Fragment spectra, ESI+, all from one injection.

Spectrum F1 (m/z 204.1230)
strong (>30%): 84.0816 [C5H10N+ loss of C4H8O4] 85.0292 [C4H5O2+ loss of C5H13NO2] 110.0711 129.1014
medium (5-30%): 72.0820 [C4H10N+ loss of C5H8O4] 83.0607 86.0974 [C5H12N+ loss of C4H6O4] 93.0450 95.0593 130.0854 [C6H12NO2+ loss of C3H6O2] 143.0813 144.1026 [C7H14NO2+ loss of C2H4O2] 152.0825 204.1267
weak (<5%): 85.0854 124.0863 129.0800 145.1080 147.1120 158.1294 179.0928 197.1013
Result: Ion formula probably C9H18NO4+. This scan alone may not settle the call. Elutes at 0.3 min.

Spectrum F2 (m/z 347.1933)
strong (>30%): 138.0911 [C8H12NO+] 182.1287 [C9H16N3O+ loss of C5H11NO5] 183.1129 [C9H15N2O2+ loss of C5H12N2O4]
medium (5-30%): 72.0814 [C4H10N+] 83.0612 [C4H7N2+] 84.0447 [C4H6NO+] 101.0714 [C4H9N2O+] 120.0654 129.0661 [C5H9N2O2+] 130.0498 [C5H8NO3+] 147.0754 [C5H11N2O3+] 155.1176 [C8H15N2O+ loss of C6H12N2O5] 184.1152 200.1392 [C9H18N3O2+ loss of C5H9NO4] 210.1228 [C10H16N3O2+ loss of C4H11NO4] 234.1076 [C8H16N3O5+ loss of C6H11NO] 329.1812 [C14H25N4O5+ loss of H2O]
weak (<5%): 84.0814 [C5H10N+] 102.0548 [C4H8NO2+] 129.1027 217.0814 219.1335
Result: Tentatively Gln-Val-Thr, CC(C)C(NC(=O)C(N)CCC(N)=O)C(=O)NC(C(=O)O)C(C)O or a related isomer (C14H26N4O6, [M+H]+). Elutes at 0.3 min.
Chance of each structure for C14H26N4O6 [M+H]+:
  Gln-Val-Thr, CC(C)C(NC(=O)C(N)CCC(N)=O)C(=O)NC(C(=O)O)C(C)O: 0.56
  none of these: 0.44

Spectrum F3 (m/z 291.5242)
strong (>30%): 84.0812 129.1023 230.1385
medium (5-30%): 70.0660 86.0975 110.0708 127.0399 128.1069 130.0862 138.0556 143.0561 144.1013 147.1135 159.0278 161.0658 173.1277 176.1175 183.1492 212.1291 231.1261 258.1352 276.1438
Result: Small ions: 86.0975 C5H12N+, 84.0812 C5H10N+, 70.0660 C4H8N+. Possible markers: 86.0975 (leucine or isoleucine immonium), 84.0812 (lysine or pipecolate immonium). Formula: undetermined. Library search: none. Elutes at 0.3 min.

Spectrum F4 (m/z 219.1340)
strong (>30%): 70.0662 [C4H8N+ loss of C5H11NO4] 84.0812 [C5H10N+ loss of C4H9NO4] 110.0709
medium (5-30%): 72.0824 74.0607 [C3H8NO+ loss of C6H11NO3] 83.0605 [C4H7N2+ loss of C5H12O4] 84.0458 [C4H6NO+ loss of C5H13NO3] 85.0846 93.0464 95.0596 [C5H7N2+ loss of C4H12O4] 98.0603 [C5H8NO+ loss of C4H11NO3] 112.0850 115.0893 118.0871 [C5H12NO2+ loss of C4H7NO2] 128.1058 [C7H14NO+ loss of C2H5NO3] 129.1017 130.0864 [C6H12NO2+ loss of C3H7NO2] 131.0902 147.1133 [C6H15N2O2+ loss of C3H4O2] 167.1142 176.1176 195.1111
Result: Ion formula probably C9H19N2O4+. Elutes at 0.4 min.

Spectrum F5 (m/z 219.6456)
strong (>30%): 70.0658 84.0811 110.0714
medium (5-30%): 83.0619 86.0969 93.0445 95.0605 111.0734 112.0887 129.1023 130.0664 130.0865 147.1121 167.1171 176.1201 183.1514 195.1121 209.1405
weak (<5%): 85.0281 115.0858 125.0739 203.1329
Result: Formula: undetermined. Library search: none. Elutes at 0.4 min.

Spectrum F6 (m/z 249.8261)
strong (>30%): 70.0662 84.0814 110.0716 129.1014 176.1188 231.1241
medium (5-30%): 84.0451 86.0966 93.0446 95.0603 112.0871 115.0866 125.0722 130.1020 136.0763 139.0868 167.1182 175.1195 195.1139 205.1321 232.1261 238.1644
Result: Formula: undetermined. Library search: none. Elutes at 0.4 min.

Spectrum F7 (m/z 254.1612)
strong (>30%): 195.1131 [C10H15N2O2+ loss of CH5N3]
medium (5-30%): 98.0601 [C5H8NO+ loss of C6H12N4O] 110.0719 [C5H8N3+ loss of C6H12N2O2] 119.0486 [C8H7O+ loss of C3H13N5O] 120.0819 123.0439 [C7H7O2+ loss of C4H13N5] 125.0702 [C6H9N2O+ loss of C5H11N3O] 136.0751 [C8H10NO+ loss of C3H10N4O] 147.0441 165.0540 167.1171 [C9H15N2O+ loss of C2H5N3O] 196.1179 254.1617 [precursor]
weak (<5%): 70.0657 [C4H8N+ loss of C7H12N4O2] 84.0819 86.0980 121.0849 137.0780 154.0759 168.1212 182.0813 194.1277
Result: Tentatively Verpacamide A, NC(N)=NCCCC1NC(=O)C2CCCN2C1=O or a related isomer (C11H19N5O2, [M+H]+). Class: Carboxylic acids and derivatives. Elutes at 0.4 min.
Chance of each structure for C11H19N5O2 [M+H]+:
  Verpacamide A, NC(N)=NCCCC1NC(=O)C2CCCN2C1=O: 0.70
  none of these: 0.30

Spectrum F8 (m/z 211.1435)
strong (>30%): 84.0811 [C5H10N+ loss of C6H9NO2] 91.0544 [C7H7+ loss of C4H12N2O2] 129.1014 136.0763 [C8H10NO+ loss of C3H9NO]
medium (5-30%): 72.0820 [C4H10N+ loss of C7H9NO2] 86.0960 [C5H12N+ loss of C6H7NO2] 107.0488 [C7H7O+ loss of C4H12N2O] 110.0704 118.0662 [C8H8N+ loss of C3H11NO2] 119.0495 [C8H7O+ loss of C3H12N2O] 120.0485 130.0867 [C6H12NO2+ loss of C5H7N] 137.0779 144.1017 [C7H14NO2+ loss of C4H5N] 147.1121 [C6H15N2O2+ loss of C5H4]
weak (<5%): 85.0846 92.0579 111.0920 [C6H11N2+ loss of C5H8O2] 117.0579 138.1301 156.0774 161.1305
Result: Likely formula C11H18N2O2 ([M+H]+, ion C11H19N2O2+). Elutes at 0.5 min.

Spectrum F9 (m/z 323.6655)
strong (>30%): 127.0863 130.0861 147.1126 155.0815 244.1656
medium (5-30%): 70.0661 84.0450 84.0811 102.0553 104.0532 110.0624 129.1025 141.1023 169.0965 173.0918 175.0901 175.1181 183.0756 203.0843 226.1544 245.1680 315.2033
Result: Small ions: 102.0553 C4H8NO2+, 84.0811 C5H10N+, 84.0450 C4H6NO+, 70.0661 C4H8N+. Possible markers: 84.0450 (glutamate or glutamine fragment), 70.0661 (proline immonium). Formula: undetermined. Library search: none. Elutes at 0.5 min.

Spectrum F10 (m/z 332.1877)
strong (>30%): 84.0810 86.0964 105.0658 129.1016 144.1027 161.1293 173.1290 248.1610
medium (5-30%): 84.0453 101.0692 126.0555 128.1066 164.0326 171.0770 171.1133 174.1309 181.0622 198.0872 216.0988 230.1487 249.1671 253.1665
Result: Small ions: 101.0692 C4H9N2O+, 86.0964 C5H12N+, 84.0810 C5H10N+, 84.0453 C4H6NO+. Possible markers: 86.0964 (leucine or isoleucine immonium), 84.0810 (lysine or pipecolate immonium). Formula: undetermined. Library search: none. Elutes at 0.5 min.

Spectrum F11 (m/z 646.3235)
strong (>30%): 201.0872 244.1653 [C11H22N3O3+] 646.3226 [precursor]
medium (5-30%): 104.0528 [C4H10NS+] 129.1017 147.1130 [C6H15N2O2+] 173.0923 [C7H13N2O3+] 226.1540 [C11H20N3O2+] 245.1689 314.1163 315.2034 332.1273 403.1643 [C16H27N4O6S+] 446.2456
weak (<5%): 169.0957 183.0765 202.0897 203.0865 227.1015 316.2061 333.1259 628.3104 [C27H46N7O8S+ loss of H2O]
Result: [M+H]+ of C27H47N7O9S; probably CSCCC(NC(=O)C(C)NC(=O)C(N)CCC(=O)O)C(=O)NC(C)C(=O)N1CCCC1C(=O)NC(CCCCN)C(=O)O or a near isomer. Class: Polypeptides. Elutes at 0.5 min.
Chance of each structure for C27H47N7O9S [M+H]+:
  CSCCC(NC(=O)C(C)NC(=O)C(N)CCC(=O)O)C(=O)NC(C)C(=O)N1CCCC1C(=O)NC(CCCCN)C(=O)O: 0.71
  none of these: 0.29

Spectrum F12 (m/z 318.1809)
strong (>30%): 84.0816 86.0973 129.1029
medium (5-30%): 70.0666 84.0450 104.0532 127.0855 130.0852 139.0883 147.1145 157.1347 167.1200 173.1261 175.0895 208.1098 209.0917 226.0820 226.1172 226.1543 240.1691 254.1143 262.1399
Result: Small ions: 157.1347 C8H17N2O+, 86.0973 C5H12N+, 84.0816 C5H10N+, 84.0450 C4H6NO+, 70.0666 C4H8N+. Possible markers: 86.0973 (leucine or isoleucine immonium), 84.0816 (lysine or pipecolate immonium), 70.0666 (proline immonium). Tentative formulas, best first: C17H24N3O3+ 0.44. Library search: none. Elutes at 0.6 min.

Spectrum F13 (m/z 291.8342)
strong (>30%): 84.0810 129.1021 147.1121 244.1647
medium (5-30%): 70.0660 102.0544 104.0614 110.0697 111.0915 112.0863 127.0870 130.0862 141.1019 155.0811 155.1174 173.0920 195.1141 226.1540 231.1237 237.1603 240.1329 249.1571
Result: Small ions: 84.0810 C5H10N+, 70.0660 C4H8N+. Possible markers: 84.0810 (lysine or pipecolate immonium), 70.0660 (proline immonium). Formula: undetermined. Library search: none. Elutes at 0.6 min.

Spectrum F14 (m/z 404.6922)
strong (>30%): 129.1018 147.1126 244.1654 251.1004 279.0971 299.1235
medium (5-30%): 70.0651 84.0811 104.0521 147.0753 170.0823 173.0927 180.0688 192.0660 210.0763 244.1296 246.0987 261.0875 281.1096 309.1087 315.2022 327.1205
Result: Small ions: 84.0811 C5H10N+, 70.0651 C4H8N+. Possible markers: 84.0811 (lysine or pipecolate immonium), 70.0651 (proline immonium). Formula: undetermined. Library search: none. Elutes at 0.6 min.

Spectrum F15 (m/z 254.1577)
strong (>30%): 84.0819 [C5H10N+ loss of C6H10N4O2] 110.0709 [C5H8N3+ loss of C6H12N2O2] 129.1025
medium (5-30%): 72.0818 [C4H10N+ loss of C7H10N4O2] 84.0440 [C4H6NO+ loss of C7H14N4O] 93.0454 [C5H5N2+ loss of C6H15N3O2] 111.0724 130.0849 [C6H12NO2+ loss of C5H8N4] 147.1122 [C6H15N2O2+ loss of C5H5N3] 162.1028 [C9H12N3+ loss of C2H8N2O2] 197.1636 207.1202 217.1081 235.1194 240.1329
weak (<5%): 83.0597 [C4H7N2+ loss of C7H13N3O2] 86.0965 [C5H12N+ loss of C6H8N4O2] 120.0819 125.0678 166.0594 167.1160 224.1745
Result: Tentatively Verpacamide A, NC(N)=NCCCC1NC(=O)C2CCCN2C1=O or a related isomer (C11H19N5O2, [M+H]+). This scan alone may not settle the call. Elutes at 0.6 min.
Chance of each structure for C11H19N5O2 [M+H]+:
  Verpacamide A, NC(N)=NCCCC1NC(=O)C2CCCN2C1=O: 0.52
  none of these: 0.48

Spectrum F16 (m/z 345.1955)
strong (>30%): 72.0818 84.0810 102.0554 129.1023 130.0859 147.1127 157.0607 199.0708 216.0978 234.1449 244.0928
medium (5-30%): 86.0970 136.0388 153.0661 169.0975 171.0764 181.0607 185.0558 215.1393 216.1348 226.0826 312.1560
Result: Small ions: 102.0554 C4H8NO2+, 86.0970 C5H12N+, 84.0810 C5H10N+, 72.0818 C4H10N+. Possible markers: 86.0970 (leucine or isoleucine immonium), 84.0810 (lysine or pipecolate immonium). Formula: undetermined. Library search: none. Elutes at 0.6 min.

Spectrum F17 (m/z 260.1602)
strong (>30%): 83.0609 [C4H7N2+ loss of C7H15NO4] 84.0451 [C4H6NO+ loss of C7H16N2O3] 86.0967 [C5H12N+ loss of C6H10N2O4] 132.1026 [C6H14NO2+ loss of C5H8N2O2] 197.1278 [C10H17N2O2+ loss of CH5NO2] 242.1508 [C11H20N3O3+ loss of H2O]
medium (5-30%): 84.0805 [C5H10N+ loss of C6H12N2O4] 85.0479 101.0709 [C4H9N2O+ loss of C7H13NO3] 110.0753 129.0677 [C10H9+ loss of CH13N3O4] 130.0867 [C6H12NO2+ loss of C5H10N2O2] 136.0809 147.1124 [C6H15N2O2+ loss of C5H7NO2] 152.1074 [C9H14NO+ loss of C2H8N2O3] 196.1460 [C10H18N3O+ loss of CH2O2 + H2O] 198.1142 243.1403
Result: Tentatively Gln-Leu, CC(C)CC(NC(=O)C(N)CCC(N)=O)C(=O)O or a related isomer (C11H21N3O4, [M+H]+). Elutes at 0.6 min.
Chance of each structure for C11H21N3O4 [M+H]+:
  Gln-Leu, CC(C)CC(NC(=O)C(N)CCC(N)=O)C(=O)O: 0.55
  Gln-Ile, CCC(C)C(NC(=O)C(N)CCC(N)=O)C(=O)O: 0.05
  none of these: 0.40

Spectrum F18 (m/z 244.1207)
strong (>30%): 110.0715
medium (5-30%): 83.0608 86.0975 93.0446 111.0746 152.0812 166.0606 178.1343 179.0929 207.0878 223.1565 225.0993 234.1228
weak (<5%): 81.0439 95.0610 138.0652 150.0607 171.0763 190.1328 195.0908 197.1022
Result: Small ions: 86.0975 C5H12N+, 83.0608 C4H7N2+. Formula: undetermined. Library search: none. Elutes at 0.7 min.

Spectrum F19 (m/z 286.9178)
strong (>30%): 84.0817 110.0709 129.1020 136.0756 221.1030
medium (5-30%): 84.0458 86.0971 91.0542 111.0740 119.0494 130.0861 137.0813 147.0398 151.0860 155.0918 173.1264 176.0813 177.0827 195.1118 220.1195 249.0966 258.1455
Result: Small ions: 86.0971 C5H12N+, 84.0817 C5H10N+, 84.0458 C4H6NO+. Possible markers: 86.0971 (leucine or isoleucine immonium), 84.0817 (lysine or pipecolate immonium), 84.0458 (glutamate or glutamine fragment). Formula: undetermined. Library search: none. Elutes at 0.7 min.

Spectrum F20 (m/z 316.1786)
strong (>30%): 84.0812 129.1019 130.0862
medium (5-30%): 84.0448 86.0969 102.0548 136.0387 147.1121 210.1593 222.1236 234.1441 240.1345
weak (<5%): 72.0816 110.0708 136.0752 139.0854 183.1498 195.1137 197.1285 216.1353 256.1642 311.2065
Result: Small ions: 102.0548 C4H8NO2+, 86.0969 C5H12N+, 84.0812 C5H10N+, 84.0448 C4H6NO+. Possible markers: 84.0812 (lysine or pipecolate immonium), 84.0448 (glutamate or glutamine fragment). Formula: undetermined. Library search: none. Elutes at 0.7 min.

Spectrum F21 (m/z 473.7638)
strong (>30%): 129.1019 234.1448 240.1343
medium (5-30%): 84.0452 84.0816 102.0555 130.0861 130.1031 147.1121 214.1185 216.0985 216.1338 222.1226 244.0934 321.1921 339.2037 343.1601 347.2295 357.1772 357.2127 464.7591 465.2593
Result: Small ions: 102.0555 C4H8NO2+, 84.0816 C5H10N+, 84.0452 C4H6NO+. Possible markers: 84.0816 (lysine or pipecolate immonium). Formula: undetermined. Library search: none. Elutes at 0.7 min.

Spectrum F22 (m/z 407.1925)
strong (>30%): 70.0660 [C4H8N+] 115.0871 [C5H11N2O+] 136.0753 [C8H10NO+] 182.0820 [C9H12NO3+] 198.1239 [C9H16N3O2+] 226.1178 [C10H16N3O3+ loss of C9H11NO3] 247.1085 292.1290 [C14H18N3O4+ loss of C5H9NO2] 293.1151
medium (5-30%): 83.0604 [C4H7N2+] 84.0449 [C4H6NO+] 101.0711 [C4H9N2O+] 129.0669 [C5H9N2O2+] 153.1006 [C8H13N2O+] 165.0553 [C9H9O3+] 181.0956 [C9H13N2O2+] 183.0847 248.0906 [C13H14NO4+ loss of C6H13N3O2] 248.1113 310.1385 [C14H20N3O5+ loss of C5H7NO] 390.1663 [C19H24N3O6+ loss of NH3] 407.1953 [precursor]
Result: [M+H]+ of C19H26N4O6; probably Pro-Gln-Tyr, NC(=O)CCC(NC(=O)C1CCCN1)C(=O)NC(Cc1ccc(O)cc1)C(=O)O or a near isomer. Class: Polypeptides. Elutes at 0.8 min.
Chance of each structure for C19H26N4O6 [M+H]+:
  Pro-Gln-Tyr, NC(=O)CCC(NC(=O)C1CCCN1)C(=O)NC(Cc1ccc(O)cc1)C(=O)O: 0.79
  none of these: 0.21

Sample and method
Sample origin: Mus musculus
Instrument: impact
Preparation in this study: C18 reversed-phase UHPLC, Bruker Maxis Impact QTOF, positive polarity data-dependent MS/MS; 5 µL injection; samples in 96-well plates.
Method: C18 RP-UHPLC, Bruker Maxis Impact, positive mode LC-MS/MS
